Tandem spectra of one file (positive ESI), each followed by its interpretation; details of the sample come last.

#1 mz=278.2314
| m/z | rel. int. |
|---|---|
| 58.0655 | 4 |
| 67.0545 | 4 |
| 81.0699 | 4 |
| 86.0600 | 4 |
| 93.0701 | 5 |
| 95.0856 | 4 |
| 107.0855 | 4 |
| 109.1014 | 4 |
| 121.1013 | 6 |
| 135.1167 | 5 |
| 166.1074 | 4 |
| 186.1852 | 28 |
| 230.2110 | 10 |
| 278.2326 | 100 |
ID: Tentative composition C14H32NO4+. tR 245 s.
Peak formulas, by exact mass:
- 58.0655 C3H8N+
- 67.0545 C5H7+
- 81.0699 C6H9+
- 86.0600 C4H8NO+
- 93.0701 C7H9+
- 95.0856 C7H11+
- 107.0855 C8H11+
- 109.1014 C8H13+
- 121.1013 C9H13+
- 135.1167 C10H15+
- 166.1074 C6H16NO4+
- 186.1852 C11H24NO+ loss of C3H8O3
- 230.2110 C13H28NO2+ loss of CH4O2
- 278.2326 C14H32NO4+ precursor

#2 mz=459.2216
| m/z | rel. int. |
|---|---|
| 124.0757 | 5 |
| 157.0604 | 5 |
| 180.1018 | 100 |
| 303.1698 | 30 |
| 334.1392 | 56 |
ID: Tentative composition C22H35O10+. This scan alone may not settle the call. Much of the strong signal is not assigned to this ion. tR 244 s.

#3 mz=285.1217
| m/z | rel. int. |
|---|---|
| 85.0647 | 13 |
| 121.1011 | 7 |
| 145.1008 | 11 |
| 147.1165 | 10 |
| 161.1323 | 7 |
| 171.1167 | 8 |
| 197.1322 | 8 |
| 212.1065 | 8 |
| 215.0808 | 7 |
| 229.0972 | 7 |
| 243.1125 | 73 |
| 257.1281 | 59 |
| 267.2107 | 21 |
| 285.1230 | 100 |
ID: The ion is C16H17N2O3+. This scan alone may not settle the call. tR 249 s.
Peak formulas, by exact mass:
- 85.0647 C5H9O+
- 121.1011 C9H13+
- 145.1008 C11H13+
- 171.1167 C13H15+
- 197.1322 C15H17+ loss of CN2O3
- 212.1065 C14H14NO+ loss of C2H3NO2
- 215.0808 C12H11N2O2+ loss of C4H6O
- 229.0972 C13H13N2O2+ loss of C3H4O
- 243.1125 C14H15N2O2+ loss of C2H2O
- 257.1281 C15H17N2O2+ loss of CO
- 285.1230 C16H17N2O3+ precursor

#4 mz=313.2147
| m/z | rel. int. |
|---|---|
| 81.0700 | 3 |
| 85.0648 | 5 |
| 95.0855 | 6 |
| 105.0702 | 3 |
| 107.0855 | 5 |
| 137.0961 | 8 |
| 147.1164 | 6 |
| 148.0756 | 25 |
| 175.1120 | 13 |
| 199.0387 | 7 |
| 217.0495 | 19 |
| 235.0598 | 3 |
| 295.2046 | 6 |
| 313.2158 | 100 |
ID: The ion is C21H29O2+. tR 248 s.
Ranked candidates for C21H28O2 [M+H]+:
- dydrogesterone, CC(=O)C1CCC2C3C=CC4=CC(=O)CCC4(C)C3CCC12C (28%)
- pregna-4,9(11)-diene-3,20-dione, CC(=O)C1CCC2C3CCC4=CC(=O)CCC4(C)C3=CCC12C (9%)
- CC(=O)C1CCC2C3C(=O)C=C4C=CCCC4(C)C3CCC12C (8%)
- other (55%)
Peak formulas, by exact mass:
- 81.0700 C6H9+
- 85.0648 C5H9O+
- 95.0855 C7H11+
- 105.0702 C8H9+
- 107.0855 C8H11+
- 137.0961 C9H13O+
- 147.1164 C11H15+
- 175.1120 C12H15O+
- 295.2046 C21H27O+ loss of H2O
- 313.2158 C21H29O2+ precursor

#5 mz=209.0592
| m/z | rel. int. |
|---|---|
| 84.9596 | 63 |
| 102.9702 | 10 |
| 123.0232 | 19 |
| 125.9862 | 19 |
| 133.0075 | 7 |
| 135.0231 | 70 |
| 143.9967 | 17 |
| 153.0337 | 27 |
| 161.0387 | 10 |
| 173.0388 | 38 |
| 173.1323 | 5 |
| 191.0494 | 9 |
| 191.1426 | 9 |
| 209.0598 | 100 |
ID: Precursor loses H2O to 191.0494, 2 H2O to 173.0388. Formula: undetermined. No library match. tR 252 s.

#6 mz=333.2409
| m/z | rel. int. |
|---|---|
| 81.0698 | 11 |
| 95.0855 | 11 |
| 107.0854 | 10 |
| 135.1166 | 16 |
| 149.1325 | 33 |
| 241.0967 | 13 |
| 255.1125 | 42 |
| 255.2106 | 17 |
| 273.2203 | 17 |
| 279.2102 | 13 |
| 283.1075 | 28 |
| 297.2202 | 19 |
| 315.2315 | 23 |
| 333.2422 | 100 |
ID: Ion C21H33O3+, likely [M+H]+ of C21H32O3; structure open. tR 251 s.
Ranked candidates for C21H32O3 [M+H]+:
- Alfaxalone, CC(=O)C1CCC2C3CCC4CC(O)CCC4(C)C3C(=O)CC12C (25%)
- CC(=O)C12OC1CC1C3CCC4CC(O)CCC4(C)C3CCC12C (13%)
- CC(=O)C1CC2C3CCC4CC(O)CCC4(C)C3CCC2(C)C1=O (6%)
- other (56%)
Peak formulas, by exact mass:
- 81.0698 C6H9+
- 95.0855 C7H11+
- 107.0854 C8H11+
- 135.1166 C10H15+
- 149.1325 C11H17+
- 255.2106 C19H27+ loss of C2H6O3
- 273.2203 C19H29O+ loss of C2H4O2
- 279.2102 C21H27+ loss of 3 H2O
- 297.2202 C21H29O+ loss of 2 H2O
- 315.2315 C21H31O2+ loss of H2O
- 333.2422 C21H33O3+ precursor

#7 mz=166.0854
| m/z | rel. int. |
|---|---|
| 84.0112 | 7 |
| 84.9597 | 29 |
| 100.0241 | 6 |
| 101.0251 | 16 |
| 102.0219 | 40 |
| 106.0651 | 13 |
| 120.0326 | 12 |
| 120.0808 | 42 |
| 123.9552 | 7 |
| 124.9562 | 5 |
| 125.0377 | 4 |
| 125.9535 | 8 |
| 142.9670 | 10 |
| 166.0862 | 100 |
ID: Tentative composition C9H12NO2+. tR 249 s.

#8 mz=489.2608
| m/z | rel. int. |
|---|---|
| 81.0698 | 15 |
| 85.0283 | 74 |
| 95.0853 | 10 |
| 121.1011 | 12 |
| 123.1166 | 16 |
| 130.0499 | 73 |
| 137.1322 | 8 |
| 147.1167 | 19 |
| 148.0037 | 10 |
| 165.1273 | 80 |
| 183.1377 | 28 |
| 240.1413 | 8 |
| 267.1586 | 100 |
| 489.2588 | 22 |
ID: Tentative formulas, best first: C23H41N2O7S+ (96% of fragment height). If C23H41N2O7S+: assigned ions: 267.1586 C15H23O4+, 240.1413 C13H22NOS+, 183.1377 C11H19O2+, 165.1273 C11H17O+, 147.1167 C11H15+, 137.1322 C10H17+, 130.0499 C5H8NO3+, 123.1166 C9H15+, 121.1011 C9H13+, 95.0853 C7H11+, 85.0283 C4H5O2+, 81.0698 C6H9+. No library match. tR 252 s.

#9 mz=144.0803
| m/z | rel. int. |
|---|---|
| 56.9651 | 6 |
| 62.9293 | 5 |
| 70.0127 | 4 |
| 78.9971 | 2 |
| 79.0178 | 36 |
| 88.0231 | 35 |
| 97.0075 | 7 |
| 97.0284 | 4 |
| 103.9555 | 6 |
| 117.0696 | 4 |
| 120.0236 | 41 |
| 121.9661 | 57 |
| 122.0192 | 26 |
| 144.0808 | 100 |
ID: Tentative composition C10H10N+. Possibly formed in the source. Much of the strong signal is not assigned to this ion. tR 247 s.

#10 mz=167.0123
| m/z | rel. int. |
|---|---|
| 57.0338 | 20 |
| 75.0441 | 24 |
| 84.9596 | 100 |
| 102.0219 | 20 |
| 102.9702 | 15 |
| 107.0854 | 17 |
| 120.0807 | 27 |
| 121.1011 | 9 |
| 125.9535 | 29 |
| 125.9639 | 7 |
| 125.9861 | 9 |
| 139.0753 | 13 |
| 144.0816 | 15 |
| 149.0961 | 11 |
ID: Reads as calcium adduct ion (CaC5H7N2O2+). This scan alone may not settle the call. tR 252 s.

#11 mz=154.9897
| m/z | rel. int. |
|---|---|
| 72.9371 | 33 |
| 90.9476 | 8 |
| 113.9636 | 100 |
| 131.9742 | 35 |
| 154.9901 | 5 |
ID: Likely inorganic or metal-containing ion. tR 253 s.

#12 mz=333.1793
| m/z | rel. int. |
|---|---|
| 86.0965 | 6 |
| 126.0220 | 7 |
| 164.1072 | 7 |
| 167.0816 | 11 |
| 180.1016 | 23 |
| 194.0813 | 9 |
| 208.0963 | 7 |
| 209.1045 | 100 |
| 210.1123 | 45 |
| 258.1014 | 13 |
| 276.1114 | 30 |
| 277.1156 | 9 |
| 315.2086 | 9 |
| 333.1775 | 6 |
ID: Tentative composition C18H25N2O4+. tR 254 s.
Peak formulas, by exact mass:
- 86.0965 C5H12N+
- 164.1072 C10H14NO+
- 167.0816 C8H11N2O2+
- 180.1016 C10H14NO2+
- 194.0813 C10H12NO3+
- 208.0963 C11H14NO3+
- 209.1045 C11H15NO3+•
- 210.1123 C11H16NO3+
- 333.1775 C18H25N2O4+ precursor

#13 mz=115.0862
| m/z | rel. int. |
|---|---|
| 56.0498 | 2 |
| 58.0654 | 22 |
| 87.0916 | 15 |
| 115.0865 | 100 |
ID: [M+H]+ of C5H10N2O; best candidate, uncertain: 1,3-Dimethyl-2-imidazolidinone, CN1CCN(C)C1=O. tR 244 s.
Ranked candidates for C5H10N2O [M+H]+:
- 1,3-Dimethyl-2-imidazolidinone, CN1CCN(C)C1=O (68%)
- 1-methylpiperazin-2-one, CN1CCNCC1=O (7%)
- other (25%)
Peak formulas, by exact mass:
- 56.0498 C3H6N+ loss of C2H5NO
- 58.0654 C3H8N+ loss of C2H3NO
- 87.0916 C4H11N2+ loss of CO
- 115.0865 C5H11N2O+ precursor

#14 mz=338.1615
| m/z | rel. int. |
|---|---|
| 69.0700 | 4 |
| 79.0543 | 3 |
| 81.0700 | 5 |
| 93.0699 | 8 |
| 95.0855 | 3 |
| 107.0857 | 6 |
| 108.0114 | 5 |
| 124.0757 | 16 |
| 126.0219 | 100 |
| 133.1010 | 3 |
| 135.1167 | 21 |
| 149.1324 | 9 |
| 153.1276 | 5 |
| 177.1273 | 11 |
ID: Ion C14H28NO6S+, likely [M+H]+ of C14H27NO6S; structure open. tR 252 s.
Peak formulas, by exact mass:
- 81.0700 C6H9+
- 93.0699 C7H9+
- 107.0857 C8H11+
- 108.0114 C2H6NO2S+
- 124.0757 C7H10NO+
- 126.0219 C2H8NO3S+
- 135.1167 C10H15+
- 149.1324 C11H17+
- 153.1276 C10H17O+
- 177.1273 C12H17O+

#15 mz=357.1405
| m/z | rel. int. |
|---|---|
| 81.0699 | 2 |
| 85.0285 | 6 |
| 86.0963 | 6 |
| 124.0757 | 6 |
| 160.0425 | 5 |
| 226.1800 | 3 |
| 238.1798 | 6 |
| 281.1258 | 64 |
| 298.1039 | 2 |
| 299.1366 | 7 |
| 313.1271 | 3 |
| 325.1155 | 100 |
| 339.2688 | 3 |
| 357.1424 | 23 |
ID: Ion C17H22N2NaO5+, likely [M+Na]+ of C17H22N2O5; structure open. tR 246 s.
Peak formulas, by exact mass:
- 85.0285 C4H5O2+
- 86.0963 C5H12N+
- 124.0757 C7H10NO+
- 281.1258 C15H18N2NaO2+ loss of C2H4O3
- 299.1366 C15H20N2NaO3+ loss of C2H2O2
- 325.1155 C16H18N2NaO4+ loss of CH4O
- 357.1424 C17H22N2NaO5+ precursor

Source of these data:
Sample origin: Panthera pardus
Instrument: Q Exactive
Sample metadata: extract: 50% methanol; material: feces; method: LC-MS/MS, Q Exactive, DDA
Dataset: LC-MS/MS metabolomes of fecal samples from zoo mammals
Tags: Feces
